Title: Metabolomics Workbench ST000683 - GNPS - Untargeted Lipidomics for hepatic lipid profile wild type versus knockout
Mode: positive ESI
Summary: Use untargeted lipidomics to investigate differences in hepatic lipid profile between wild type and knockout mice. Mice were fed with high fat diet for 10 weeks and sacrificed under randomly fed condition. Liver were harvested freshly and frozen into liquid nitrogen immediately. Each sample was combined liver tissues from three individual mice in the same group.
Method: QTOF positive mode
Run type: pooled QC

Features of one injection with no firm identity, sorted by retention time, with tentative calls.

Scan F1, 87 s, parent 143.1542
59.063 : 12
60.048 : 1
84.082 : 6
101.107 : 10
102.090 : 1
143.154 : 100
C8H19N2+; most likely C8H18N2 as [M+H]+. No structure assigned.

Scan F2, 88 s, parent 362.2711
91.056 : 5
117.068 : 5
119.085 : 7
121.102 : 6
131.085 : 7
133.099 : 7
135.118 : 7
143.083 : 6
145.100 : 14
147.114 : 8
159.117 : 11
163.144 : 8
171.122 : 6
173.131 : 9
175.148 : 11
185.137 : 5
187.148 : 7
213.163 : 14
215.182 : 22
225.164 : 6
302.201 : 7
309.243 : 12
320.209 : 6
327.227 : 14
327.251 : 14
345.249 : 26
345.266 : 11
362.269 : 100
The ion is C22H36NO3+. This scan alone may not settle the call.

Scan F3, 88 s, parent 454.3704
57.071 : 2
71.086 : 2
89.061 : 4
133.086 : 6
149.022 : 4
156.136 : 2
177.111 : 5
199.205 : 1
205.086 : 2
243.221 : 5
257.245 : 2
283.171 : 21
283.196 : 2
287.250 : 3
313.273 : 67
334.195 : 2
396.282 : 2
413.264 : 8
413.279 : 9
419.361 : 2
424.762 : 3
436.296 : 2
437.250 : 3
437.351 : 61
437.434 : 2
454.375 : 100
Tentative composition C23H52NO7+. This scan alone may not settle the call.

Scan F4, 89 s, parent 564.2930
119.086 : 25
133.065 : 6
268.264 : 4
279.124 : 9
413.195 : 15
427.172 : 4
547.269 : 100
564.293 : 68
Tentative composition C33H42NO7+.
Peak assignments: 564.293 precursor | 547.269 C33H39O7+ loss of NH3 | 413.195 C24H29O6+ loss of C9H13NO | 279.124 C15H19O5+ | 133.065 C9H9O+ | 119.086 C9H11+

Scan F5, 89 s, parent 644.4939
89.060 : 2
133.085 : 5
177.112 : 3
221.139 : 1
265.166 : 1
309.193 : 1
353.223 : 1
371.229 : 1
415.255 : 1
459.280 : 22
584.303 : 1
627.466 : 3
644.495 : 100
[M+NH4]+ of C32H66O11; a weak lead is CCCCCCCCCCCCOCCOCCOCCOCCOCCOCCOCCOCCOCCOCCO or something close to it. Class: Organooxygen compounds.
Peak assignments: 644.495 precursor | 627.466 C32H67O11+ loss of NH3 | 459.280 C20H43O11+ loss of C12H27N | 415.255 C18H39O10+ | 221.139 C10H21O5+ | 177.112 C8H17O4+ | 133.085 C6H13O3+ | 89.060 C4H9O2+
Possible structures for C32H66O11 [M+NH4]+ (probability): CCCCCCCCCCCCOCCOCCOCCOCCOCCOCCOCCOCCOCCOCCO (35%) | CCCCCCCCCCC(C)OCCOCCOCCOCCOCCOCCOCCOCCOCCOCCO (in silico) (3%) | not listed (62%)

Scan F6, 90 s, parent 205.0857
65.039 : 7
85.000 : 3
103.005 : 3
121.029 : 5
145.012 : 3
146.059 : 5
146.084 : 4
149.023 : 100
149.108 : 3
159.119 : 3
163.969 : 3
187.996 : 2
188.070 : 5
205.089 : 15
[M+H-H2O]+ of C12H14O4; best candidate, uncertain: Monobutyl phthalate, CCCCOC(=O)c1ccccc1C(=O)O. Class: Benzene and substituted derivatives. This scan alone may not settle the call.
Peak assignments: 149.023 C8H5O3+ loss of C4H8 | 121.029 C7H5O2+ loss of C5H8O | 65.039 C5H5+ loss of C7H8O3
Possible structures for C12H14O4 [M+H-H2O]+ (probability): Monobutyl phthalate, CCCCOC(=O)c1ccccc1C(=O)O (67%) | not listed (33%)

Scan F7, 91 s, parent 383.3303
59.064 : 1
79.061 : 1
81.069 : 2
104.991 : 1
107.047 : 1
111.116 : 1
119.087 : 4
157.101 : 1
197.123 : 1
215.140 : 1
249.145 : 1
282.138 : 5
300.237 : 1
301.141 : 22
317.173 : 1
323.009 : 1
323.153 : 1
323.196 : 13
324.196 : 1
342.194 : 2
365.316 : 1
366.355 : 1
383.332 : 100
Tentative composition C27H43O+. This spectrum alone may not be enough to confirm it.

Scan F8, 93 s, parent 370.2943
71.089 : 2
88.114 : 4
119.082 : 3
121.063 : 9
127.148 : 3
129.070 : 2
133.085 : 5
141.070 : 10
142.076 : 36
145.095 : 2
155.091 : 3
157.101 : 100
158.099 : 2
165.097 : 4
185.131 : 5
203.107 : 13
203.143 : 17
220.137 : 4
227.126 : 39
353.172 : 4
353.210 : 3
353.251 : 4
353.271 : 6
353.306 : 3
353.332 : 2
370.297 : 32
Tentative composition C21H40NO4+. This spectrum alone may not be enough to confirm it.
Peak assignments: 370.297 precursor | 353.271 C21H37O4+ loss of NH3 | 203.143 C14H19O+ loss of C7H21NO3 | 203.107 C13H15O2+ loss of C8H25NO2 | 157.101 C12H13+ | 141.070 C11H9+

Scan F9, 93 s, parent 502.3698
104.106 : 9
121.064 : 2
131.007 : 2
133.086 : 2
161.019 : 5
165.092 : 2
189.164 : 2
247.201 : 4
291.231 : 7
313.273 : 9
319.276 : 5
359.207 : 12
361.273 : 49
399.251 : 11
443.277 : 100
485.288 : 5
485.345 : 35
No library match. No formula scored well. Neutral losses: NH3 to 485.345. Low-mass fragments fit 104.106 C5H14NO+.

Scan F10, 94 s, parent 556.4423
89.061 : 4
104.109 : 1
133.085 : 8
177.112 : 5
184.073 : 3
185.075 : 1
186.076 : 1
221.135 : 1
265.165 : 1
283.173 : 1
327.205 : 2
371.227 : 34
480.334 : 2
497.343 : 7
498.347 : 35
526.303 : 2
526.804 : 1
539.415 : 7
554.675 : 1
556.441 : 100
The ion is C28H62NO9+. Class: Organooxygen compounds.
Peak assignments: 556.441 precursor | 539.415 C28H59O9+ loss of NH3 | 371.227 C16H35O9+ loss of C12H27N | 177.112 C8H17O4+ | 133.085 C6H13O3+ | 89.061 C4H9O2+

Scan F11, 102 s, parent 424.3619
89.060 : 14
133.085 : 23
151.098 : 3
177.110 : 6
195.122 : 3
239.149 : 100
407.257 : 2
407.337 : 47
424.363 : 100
[M+NH4]+ of C22H46O6; probably Laureth-5, CCCCCCCCCCCCOCCOCCOCCOCCOCCO or a near isomer. Class: Organooxygen compounds.
Peak assignments: 424.363 precursor | 407.337 C22H47O6+ loss of NH3 | 239.149 C10H23O6+ loss of C12H27N
Possible structures for C22H46O6 [M+NH4]+ (probability): Laureth-5, CCCCCCCCCCCCOCCOCCOCCOCCOCCO (78%) | CCCCCCCCCCC(C)OCCOCCOCCOCCOCCO (4%) | not listed (18%)

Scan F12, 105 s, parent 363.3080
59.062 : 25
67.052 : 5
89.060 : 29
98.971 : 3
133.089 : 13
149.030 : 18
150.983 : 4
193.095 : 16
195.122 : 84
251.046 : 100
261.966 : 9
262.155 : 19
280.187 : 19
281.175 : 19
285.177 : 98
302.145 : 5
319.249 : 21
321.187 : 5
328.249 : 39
Tentative composition C20H43O5+. This scan alone may not settle the call.

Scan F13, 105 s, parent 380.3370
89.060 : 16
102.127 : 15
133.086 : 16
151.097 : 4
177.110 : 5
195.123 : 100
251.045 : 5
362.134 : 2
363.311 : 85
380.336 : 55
[M+NH4]+ of C20H42O5; probably 3,6,9,12-Tetraoxatetracosan-1-ol, CCCCCCCCCCCCOCCOCCOCCOCCO or a near isomer. Class: Organooxygen compounds.
Peak assignments: 380.336 precursor | 363.311 C20H43O5+ loss of NH3 | 195.123 C8H19O5+ loss of C12H27N
Possible structures for C20H42O5 [M+NH4]+ (probability): 3,6,9,12-Tetraoxatetracosan-1-ol, CCCCCCCCCCCCOCCOCCOCCOCCO (79%) | 2-[2-[2-[2-(3-methylundecoxy)ethoxy]ethoxy]ethoxy]ethanol, CCCCCCCCC(C)CCOCCOCCOCCOCCO (4%) | not listed (17%)

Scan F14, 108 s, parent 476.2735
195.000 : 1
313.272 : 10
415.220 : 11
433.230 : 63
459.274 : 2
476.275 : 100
Tentatively the lipid LPE 16:0 (C21H44NO7P, [M+Na]+).
Peak assignments: 476.275 precursor | 433.230 C19H39NaO7P+ loss of C2H5N | 415.220 C19H37NaO6P+ loss of C2H7NO | 313.272 C19H37O3+ loss of C2H7NNaO4P

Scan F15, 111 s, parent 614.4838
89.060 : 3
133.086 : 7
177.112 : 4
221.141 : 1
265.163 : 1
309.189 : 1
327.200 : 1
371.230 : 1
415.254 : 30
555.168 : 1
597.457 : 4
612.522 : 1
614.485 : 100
C31H68NO10+; most likely C31H64O10 as [M+NH4]+. No structure assigned.
Peak assignments: 614.485 precursor | 597.457 C31H65O10+ loss of NH3 | 415.254 C18H39O10+ loss of C13H29N | 371.230 C16H35O9+ | 177.112 C8H17O4+ | 133.086 C6H13O3+ | 89.060 C4H9O2+
Possible structures for C31H64O10 [M+NH4]+ (probability): CCCCCCCCCCCCCOCCOCCOCCOCCOCCOCCOCCOCCOCCO (5%) | CCCCCCCC(CCCCC)OCCOCCOCCOCCOCCOCCOCCOCCOCCO (5%) | CCCCCCCCCCCC(C)OCCOCCOCCOCCOCCOCCOCCOCCOCCO (in silico) (3%) | not listed (87%)

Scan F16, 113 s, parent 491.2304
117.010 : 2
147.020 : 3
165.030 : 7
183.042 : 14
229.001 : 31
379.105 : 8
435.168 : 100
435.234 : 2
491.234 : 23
Tentative composition C23H41O7P2+. Class: Benzene and substituted derivatives.
Peak assignments: 491.234 precursor | 435.168 C19H33O7P2+ loss of C4H8 | 379.105 C15H25O7P2+ loss of C8H16 | 165.030 C5H10O4P+

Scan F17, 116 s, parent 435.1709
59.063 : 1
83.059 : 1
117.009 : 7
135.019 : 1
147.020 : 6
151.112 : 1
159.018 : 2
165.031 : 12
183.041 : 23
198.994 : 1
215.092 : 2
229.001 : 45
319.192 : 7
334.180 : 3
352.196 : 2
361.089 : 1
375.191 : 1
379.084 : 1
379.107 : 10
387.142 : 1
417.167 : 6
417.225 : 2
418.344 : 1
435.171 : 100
C19H33O7P2+; most likely C19H32O7P2 as [M+H]+. No structure assigned.

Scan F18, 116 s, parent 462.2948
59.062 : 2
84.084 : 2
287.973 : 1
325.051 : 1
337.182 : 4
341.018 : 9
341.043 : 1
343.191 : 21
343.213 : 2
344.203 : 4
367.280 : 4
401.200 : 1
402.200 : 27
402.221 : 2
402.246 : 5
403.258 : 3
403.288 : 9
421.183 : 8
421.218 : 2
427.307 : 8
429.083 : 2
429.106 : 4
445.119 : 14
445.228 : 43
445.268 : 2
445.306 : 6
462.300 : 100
Tentative composition C23H45NO6P+. This ion alone may not settle the call.

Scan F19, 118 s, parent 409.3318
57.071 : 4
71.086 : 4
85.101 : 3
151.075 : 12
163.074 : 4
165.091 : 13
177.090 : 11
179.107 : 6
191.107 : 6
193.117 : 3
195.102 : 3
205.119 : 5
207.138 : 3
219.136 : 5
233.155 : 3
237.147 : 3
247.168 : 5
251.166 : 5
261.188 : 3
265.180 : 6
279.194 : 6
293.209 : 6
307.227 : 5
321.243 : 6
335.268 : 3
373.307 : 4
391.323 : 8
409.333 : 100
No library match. Candidate ion formulas, none certain: C25H45O4+ (60% of fragment height). Under C25H45O4+: fragment formulas: 391.323 C25H43O3+, 321.243 C20H33O3+, 307.227 C19H31O3+, 279.194 C17H27O3+, 265.180 C16H25O3+, 237.147 C14H21O3+, 207.138 C13H19O2+, 195.102 C11H15O3+, 191.107 C12H15O2+, 179.107 C11H15O2+, 177.090 C11H13O2+, 165.091 C10H13O2+, 151.075 C9H11O2+, 85.101 C6H13+, 71.086 C5H11+. Neutral losses: H2O to 391.323.
